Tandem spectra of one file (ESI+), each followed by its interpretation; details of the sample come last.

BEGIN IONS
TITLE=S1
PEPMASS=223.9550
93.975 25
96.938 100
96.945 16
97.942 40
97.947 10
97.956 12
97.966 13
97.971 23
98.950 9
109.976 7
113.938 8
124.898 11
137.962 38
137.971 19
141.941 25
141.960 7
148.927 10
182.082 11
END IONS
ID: Reads as inorganic or metal-containing ion. tR 18.3 min.

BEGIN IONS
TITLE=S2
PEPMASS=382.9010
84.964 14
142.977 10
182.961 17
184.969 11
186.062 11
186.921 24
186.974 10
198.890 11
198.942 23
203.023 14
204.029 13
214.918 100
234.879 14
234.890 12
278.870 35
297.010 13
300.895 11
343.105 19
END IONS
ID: Reads as inorganic or metal-containing ion. tR 0.4 min.

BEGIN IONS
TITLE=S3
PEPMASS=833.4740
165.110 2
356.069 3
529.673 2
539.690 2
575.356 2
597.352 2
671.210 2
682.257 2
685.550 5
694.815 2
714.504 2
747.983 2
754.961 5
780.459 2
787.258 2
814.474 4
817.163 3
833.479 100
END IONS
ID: Best ion formula, uncertain: C36H74NaO19+. This ion alone may not settle the call. tR 5.2 min.

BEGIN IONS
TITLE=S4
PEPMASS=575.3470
89.061 54 C4H9O2+
89.068 7
99.047 4
133.087 100 C6H13O3+
143.112 8
144.111 4
157.121 4
161.128 6
177.116 21
188.144 7
221.138 5
231.162 4
239.151 8 C10H23O6+
273.992 4
281.030 5
363.652 5
465.954 5
531.091 6
END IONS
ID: Best ion formula, uncertain: C26H55O11S+. tR 5.1 min.
Chance of each structure for C26H54O11S [M+H]+: CCCCCCCCCCCCOCCOCCOCCOCCOCCOCCOCCOS(=O)(=O)O 45%; none of these 55%

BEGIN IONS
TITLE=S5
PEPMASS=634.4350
89.058 20
131.069 15 C6H11O3+
133.086 100
147.086 13
177.110 23
177.120 10
209.122 27
211.137 8
247.207 30 C17H27O+
265.167 14
291.230 27 C19H31O2+
291.243 21
292.242 9
318.262 8 C17H36NO4+
335.257 16 C21H35O3+
447.271 8 C26H39O6+
491.316 10
617.426 60
END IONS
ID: Best ion formula, uncertain: C36H60NO8+. tR 10.3 min.

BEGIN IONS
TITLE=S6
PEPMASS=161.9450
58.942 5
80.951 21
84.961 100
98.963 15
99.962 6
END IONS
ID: Reads as inorganic or metal-containing ion. tR 17.1 min.

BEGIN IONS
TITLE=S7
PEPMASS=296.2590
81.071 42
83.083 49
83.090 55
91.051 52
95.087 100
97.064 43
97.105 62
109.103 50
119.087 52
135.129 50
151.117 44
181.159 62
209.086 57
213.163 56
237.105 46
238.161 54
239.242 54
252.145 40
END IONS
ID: Best ion formula, uncertain: C18H34NO2+. tR 9.1 min.

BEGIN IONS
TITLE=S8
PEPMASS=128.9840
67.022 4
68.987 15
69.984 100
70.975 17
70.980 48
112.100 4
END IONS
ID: Reads as inorganic or metal-containing ion. tR 0.3 min.

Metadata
Source given for the study: cover crops
Preparation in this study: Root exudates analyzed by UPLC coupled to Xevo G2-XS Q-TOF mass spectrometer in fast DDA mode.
Material: root exudate
Project: CoverCrop RootExudates LCMS/MS DDA
Tags: cover crops
